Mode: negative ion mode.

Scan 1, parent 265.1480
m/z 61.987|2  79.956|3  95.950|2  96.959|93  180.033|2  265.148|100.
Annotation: Ion formula C12H25O4S-; adduct and structure open. This scan alone may not settle the call. Retention time: 12.6 min. CE 40.

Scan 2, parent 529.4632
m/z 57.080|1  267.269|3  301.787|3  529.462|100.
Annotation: Tentatively Irganox 1076, CCCCCCCCCCCCCCCCCCOC(=O)CCc1cc(C(C)(C)C)c(O)c(C(C)(C)C)c1 or a related isomer (C35H62O3, [M-H]-). Retention time: 12.6 min. CE 40.

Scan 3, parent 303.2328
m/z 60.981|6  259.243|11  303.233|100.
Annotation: C20H31O2-; most likely C20H32O2 as [M-H]-. No structure assigned. This scan alone may not settle the call. Confidence 0.84. Retention time: 12.6 min. CE 40.
Peak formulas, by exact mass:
m/z 303.233 C20H31O2- precursor
m/z 259.243 C19H31-

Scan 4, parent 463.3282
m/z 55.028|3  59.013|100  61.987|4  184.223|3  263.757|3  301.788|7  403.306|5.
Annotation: Tentative composition C24H47O8-. This scan alone may not settle the call. Retention time: 12.6 min. CE 40.

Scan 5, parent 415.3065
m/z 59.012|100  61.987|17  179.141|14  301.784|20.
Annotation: Tentative composition C23H43O6-. This scan alone may not settle the call. Retention time: 12.6 min. CE 40.

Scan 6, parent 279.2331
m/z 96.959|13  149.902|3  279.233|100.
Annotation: Ion formula C18H31O2-; adduct and structure open. This scan alone may not settle the call. Retention time: 12.6 min. CE 40.

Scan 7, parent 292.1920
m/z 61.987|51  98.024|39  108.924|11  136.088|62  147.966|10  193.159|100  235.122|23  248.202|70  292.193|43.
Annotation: Mass differences fit CO2 to 248.202. Formula: undetermined. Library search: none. Retention time: 12.7 min. CE 40.

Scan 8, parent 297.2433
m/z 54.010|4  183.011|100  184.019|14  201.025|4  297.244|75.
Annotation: Ion formula C18H33O3-; adduct and structure open. This scan alone may not settle the call. The spectrum may be mixed. Retention time: 12.7 min. CE 40.

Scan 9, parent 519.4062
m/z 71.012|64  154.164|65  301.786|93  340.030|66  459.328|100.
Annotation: Tentative composition C32H55O5-. This scan alone may not settle the call. Much of the strong signal is not assigned to this ion. Retention time: 12.7 min. CE 40.

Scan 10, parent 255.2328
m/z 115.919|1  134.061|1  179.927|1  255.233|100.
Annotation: Tentative composition C16H31O2-. This scan alone may not settle the call. Retention time: 12.7 min. CE 40.

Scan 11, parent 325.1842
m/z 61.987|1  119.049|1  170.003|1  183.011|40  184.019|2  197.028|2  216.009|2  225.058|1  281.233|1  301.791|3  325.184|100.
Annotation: Tentatively 4-dodecan-6-ylbenzenesulfonic acid, CCCCCCC(CCCCC)c1ccc(S(=O)(=O)O)cc1 or a related isomer (C18H30O3S, [M-H]-). Class: Benzene and substituted derivatives. Confidence 0.52. Retention time: 12.7 min. CE 40.
Possible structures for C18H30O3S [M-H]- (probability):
4-dodecan-3-ylbenzenesulfonic acid, CCCCCCCCCC(CC)c1ccc(S(=O)(=O)O)cc1: 30%
4-dodecan-2-ylbenzenesulfonic acid, CCCCCCCCCCC(C)c1ccc(S(=O)(=O)O)cc1: 9%
4-dodecan-6-ylbenzenesulfonic acid, CCCCCCC(CCCCC)c1ccc(S(=O)(=O)O)cc1: 3%
4-(4,6,8-trimethylnonan-3-yl)benzenesulfonic acid, CCC(c1ccc(S(=O)(=O)O)cc1)C(C)CC(C)CC(C)C: 3%
something else: 55%
Peak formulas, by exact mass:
m/z 325.184 C18H29O3S- precursor
m/z 197.028 C9H9O3S-
m/z 183.011 C8H7O3S-

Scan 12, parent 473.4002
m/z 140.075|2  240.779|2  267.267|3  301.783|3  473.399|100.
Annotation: Ion formula C31H53O3-; adduct and structure open. This scan alone may not settle the call. Retention time: 12.7 min. CE 40.

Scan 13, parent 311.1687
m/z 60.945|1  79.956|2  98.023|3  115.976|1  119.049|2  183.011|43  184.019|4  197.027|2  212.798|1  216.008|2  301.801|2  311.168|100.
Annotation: Tentatively C11-LAS, CCCCCCC(CCCC)c1ccc(S(=O)(=O)O)cc1 or a related isomer (C17H28O3S, [M-H]-). This scan alone may not settle the call. Confidence 0.67. Retention time: 12.7 min. CE 40.
Possible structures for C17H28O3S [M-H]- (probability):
C11-LAS, CCCCCCC(CCCC)c1ccc(S(=O)(=O)O)cc1: 17%
4-undecan-3-ylbenzenesulfonic acid, CCCCCCCCC(CC)c1ccc(S(=O)(=O)O)cc1: 9%
4-undecylbenzenesulfonic acid, CCCCCCCCCCCc1ccc(S(=O)(=O)O)cc1: 4%
something else: 70%
Peak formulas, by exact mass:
m/z 311.168 C17H27O3S- precursor
m/z 197.027 C9H9O3S-
m/z 183.011 C8H7O3S-

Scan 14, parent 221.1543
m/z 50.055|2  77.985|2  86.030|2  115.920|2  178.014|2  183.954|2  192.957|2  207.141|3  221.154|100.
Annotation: Tentative composition C14H21O2-. This scan alone may not settle the call. Retention time: 12.7 min. CE 40.

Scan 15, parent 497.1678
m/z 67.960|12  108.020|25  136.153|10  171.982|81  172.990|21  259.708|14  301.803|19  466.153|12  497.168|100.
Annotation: Ion formula C24H33O7S2-; adduct and structure open. This scan alone may not settle the call. Retention time: 12.7 min. CE 40.

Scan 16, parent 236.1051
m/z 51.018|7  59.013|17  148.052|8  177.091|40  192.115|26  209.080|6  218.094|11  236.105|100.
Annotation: Mass differences fit H2O to 218.094, CO2 to 192.115. Formula: undetermined. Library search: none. Retention time: 12.7 min. CE 40.

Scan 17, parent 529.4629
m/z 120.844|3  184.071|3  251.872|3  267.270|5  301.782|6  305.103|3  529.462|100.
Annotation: Ion formula C35H61O3-; adduct and structure open. This scan alone may not settle the call. Retention time: 12.7 min. CE 40.

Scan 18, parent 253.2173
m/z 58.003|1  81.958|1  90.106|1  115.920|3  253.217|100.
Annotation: Tentative composition C16H29O2-. This scan alone may not settle the call. Retention time: 12.7 min. CE 40.

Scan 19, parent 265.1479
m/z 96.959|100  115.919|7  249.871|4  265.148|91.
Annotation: Ion formula C12H25O4S-; adduct and structure open. This scan alone may not settle the call. Retention time: 12.7 min. CE 40.

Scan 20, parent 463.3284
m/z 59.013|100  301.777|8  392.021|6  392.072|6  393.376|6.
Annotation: Tentative composition C24H47O8-. Retention time: 12.7 min. CE 40.

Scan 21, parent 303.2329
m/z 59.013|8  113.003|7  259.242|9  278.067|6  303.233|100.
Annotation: Ion formula C20H31O2-; adduct and structure open. This scan alone may not settle the call. Retention time: 12.7 min. CE 40.

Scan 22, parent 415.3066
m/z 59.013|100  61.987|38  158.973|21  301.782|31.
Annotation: Tentative composition C23H43O6-. This scan alone may not settle the call. Retention time: 12.7 min. CE 40.

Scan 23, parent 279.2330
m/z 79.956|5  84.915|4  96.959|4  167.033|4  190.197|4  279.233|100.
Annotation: Ion formula C18H31O2-; adduct and structure open. This scan alone may not settle the call. Retention time: 12.7 min. CE 40.

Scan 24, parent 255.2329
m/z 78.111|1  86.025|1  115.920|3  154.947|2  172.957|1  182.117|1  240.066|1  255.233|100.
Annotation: Tentative composition C16H31O2-. This scan alone may not settle the call. Retention time: 12.7 min. CE 40.

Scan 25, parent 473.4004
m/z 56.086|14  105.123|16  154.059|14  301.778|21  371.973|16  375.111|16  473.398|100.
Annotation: Tentative composition C31H53O3-. This scan alone may not settle the call. Retention time: 12.7 min. CE 40.

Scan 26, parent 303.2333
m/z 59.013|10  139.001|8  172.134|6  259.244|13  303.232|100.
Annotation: C20H31O2-; most likely C20H32O2 as [M-H]-. No structure assigned. Retention time: 12.8 min. CE 40.

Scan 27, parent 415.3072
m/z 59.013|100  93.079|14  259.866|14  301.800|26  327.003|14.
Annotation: Tentative composition C23H43O6-. Retention time: 12.8 min. CE 40.

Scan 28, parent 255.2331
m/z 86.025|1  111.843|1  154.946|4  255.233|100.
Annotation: Tentative composition C16H31O2-. Retention time: 12.8 min. CE 40.

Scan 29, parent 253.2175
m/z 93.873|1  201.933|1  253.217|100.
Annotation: Tentative composition C16H29O2-. This scan alone may not settle the call. Retention time: 12.8 min. CE 40.

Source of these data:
Species: Homo sapiens; Rickettsia parkeri
Mass spectrometer: Thermo Q Exactive HF hybrid Orbitrap
This injection: time: 4 days; strain: A549; treatment: Rickettsia parkeri infection; material: A549 cells
Dataset: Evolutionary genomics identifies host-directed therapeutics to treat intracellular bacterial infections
